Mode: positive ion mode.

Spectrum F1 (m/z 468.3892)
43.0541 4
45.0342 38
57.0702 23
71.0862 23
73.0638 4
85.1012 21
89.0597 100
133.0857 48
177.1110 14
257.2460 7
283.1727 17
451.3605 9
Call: [M+NH4]+ of C24H50O7; a weak lead is Hexaethylene glycol monododecyl ether, CCCCCCCCCCCCOCCOCCOCCOCCOCCOCCO or something close to it. Likely class: Organooxygen compounds. Estimated probability 0.56.
Peak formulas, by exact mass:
451.3605 C24H51O7+
257.2460 C16H33O2+
85.1012 C6H13+
73.0638 C4H9O+
71.0862 C5H11+
57.0702 C4H9+
45.0342 C2H5O+
43.0541 C3H7+
Possible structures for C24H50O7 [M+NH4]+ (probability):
0.56 Hexaethylene glycol monododecyl ether, CCCCCCCCCCCCOCCOCCOCCOCCOCCOCCO
0.44 not listed

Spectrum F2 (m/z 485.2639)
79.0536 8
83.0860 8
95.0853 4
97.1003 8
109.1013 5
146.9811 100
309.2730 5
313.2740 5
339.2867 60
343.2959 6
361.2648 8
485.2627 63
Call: Tentative composition C23H43NaO7P+. Estimated probability 0.61.
Peak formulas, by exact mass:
485.2627 precursor
343.2959 C22H40NaO+
339.2867 C19H40NaO3+
313.2740 C19H37O3+
146.9811 C2H5NaO4P+
109.1013 C8H13+
97.1003 C7H13+
95.0853 C7H11+
83.0860 C6H11+
79.0536 C6H7+
Possible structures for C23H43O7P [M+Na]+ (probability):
0.13 CCCCCCCCC=CCCCCCCCC(=O)OCC(O)COP1(=O)OCCO1 (in silico)
0.87 not listed

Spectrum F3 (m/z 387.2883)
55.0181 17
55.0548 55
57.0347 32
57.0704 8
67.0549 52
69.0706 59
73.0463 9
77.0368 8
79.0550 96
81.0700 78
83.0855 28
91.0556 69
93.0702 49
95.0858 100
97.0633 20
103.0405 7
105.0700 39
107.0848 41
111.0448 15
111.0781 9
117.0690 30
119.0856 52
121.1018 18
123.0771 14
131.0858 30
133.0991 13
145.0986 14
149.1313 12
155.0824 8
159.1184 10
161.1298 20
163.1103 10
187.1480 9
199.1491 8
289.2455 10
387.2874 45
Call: Tentatively the lipid MG 22:5 (C25H40O4, [M+H-H2O]+). Estimated probability 0.58.
Peak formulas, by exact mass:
387.2874 precursor
187.1480 C14H19+
149.1313 C11H17+
131.0858 C10H11+
121.1018 C9H13+
119.0856 C9H11+
117.0690 C9H9+
107.0848 C8H11+
105.0700 C8H9+
95.0858 C7H11+
93.0702 C7H9+
83.0855 C6H11+
81.0700 C6H9+
79.0550 C6H7+
69.0706 C5H9+
67.0549 C5H7+
57.0704 C4H9+
55.0548 C4H7+
55.0181 C3H3O+

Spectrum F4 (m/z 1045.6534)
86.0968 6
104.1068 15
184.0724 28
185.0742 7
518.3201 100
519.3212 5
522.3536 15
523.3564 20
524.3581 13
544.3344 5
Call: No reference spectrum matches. No formula scored well. By mass alone: 104.1068 C5H14NO+, 86.0968 C5H12N+.

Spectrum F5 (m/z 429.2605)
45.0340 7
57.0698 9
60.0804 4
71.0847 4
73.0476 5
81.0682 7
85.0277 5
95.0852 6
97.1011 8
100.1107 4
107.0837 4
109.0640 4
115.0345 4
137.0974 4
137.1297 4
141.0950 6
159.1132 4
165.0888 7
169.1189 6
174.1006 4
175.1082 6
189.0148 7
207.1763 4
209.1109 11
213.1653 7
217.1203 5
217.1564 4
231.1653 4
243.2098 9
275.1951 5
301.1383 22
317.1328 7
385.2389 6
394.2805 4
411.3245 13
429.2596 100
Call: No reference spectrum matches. No formula scored well. By mass alone: 97.1011 C7H13+, 95.0852 C7H11+, 85.0277 C4H5O2+, 60.0804 C3H10N+, 57.0698 C4H9+, 45.0340 C2H5O+.

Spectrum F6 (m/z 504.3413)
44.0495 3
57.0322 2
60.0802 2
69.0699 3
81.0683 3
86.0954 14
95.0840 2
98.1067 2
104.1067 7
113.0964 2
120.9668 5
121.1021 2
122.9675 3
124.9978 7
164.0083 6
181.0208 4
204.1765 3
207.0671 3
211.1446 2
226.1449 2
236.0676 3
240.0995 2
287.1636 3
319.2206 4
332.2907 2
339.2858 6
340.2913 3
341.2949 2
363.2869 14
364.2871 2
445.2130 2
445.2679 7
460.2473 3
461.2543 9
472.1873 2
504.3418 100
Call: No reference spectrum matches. No formula scored well. Mass differences fit C3H9N to 445.2679. By mass alone: 113.0964 C7H13O+, 104.1067 C5H14NO+, 69.0699 C5H9+, 60.0802 C3H10N+, 44.0495 C2H6N+.

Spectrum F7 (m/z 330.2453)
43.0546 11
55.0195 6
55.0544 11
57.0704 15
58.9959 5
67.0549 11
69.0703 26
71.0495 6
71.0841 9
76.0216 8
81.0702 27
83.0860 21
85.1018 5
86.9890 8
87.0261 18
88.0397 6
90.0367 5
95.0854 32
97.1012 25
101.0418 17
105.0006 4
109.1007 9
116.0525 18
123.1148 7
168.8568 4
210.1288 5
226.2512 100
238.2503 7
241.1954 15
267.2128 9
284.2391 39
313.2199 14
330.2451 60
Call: Likely formula C18H35NO2S ([M+H]+, ion C18H36NO2S+). Likely class: Carboxylic acids and derivatives. Estimated probability 0.96.
Peak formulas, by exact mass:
330.2451 precursor
313.2199 C18H33O2S+
284.2391 C17H34NS+
267.2128 C17H31S+
116.0525 C5H10NS+
109.1007 C8H13+
105.0006 C3H5O2S+
101.0418 C5H9S+
97.1012 C7H13+
95.0854 C7H11+
90.0367 C3H8NS+
88.0397 C3H6NO2+
87.0261 C4H7S+
86.9890 C3H3OS+
85.1018 C6H13+
83.0860 C6H11+
81.0702 C6H9+
76.0216 C2H6NS+
71.0495 C4H7O+
69.0703 C5H9+
67.0549 C5H7+
57.0704 C4H9+
55.0544 C4H7+
43.0546 C3H7+
Possible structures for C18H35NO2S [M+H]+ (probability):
0.21 CCCCCCCCCCCCCCC1NC(C(=O)O)CS1 (in silico)
0.79 not listed

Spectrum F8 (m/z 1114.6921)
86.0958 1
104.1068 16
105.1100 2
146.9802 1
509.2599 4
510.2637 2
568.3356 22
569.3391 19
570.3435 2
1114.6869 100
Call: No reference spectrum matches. No formula scored well. By mass alone: 104.1068 C5H14NO+, 86.0958 C5H12N+.

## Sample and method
Sample origin: Homo sapiens
Mass spectrometer: 6545 Q-TOF LC/MS
Dataset: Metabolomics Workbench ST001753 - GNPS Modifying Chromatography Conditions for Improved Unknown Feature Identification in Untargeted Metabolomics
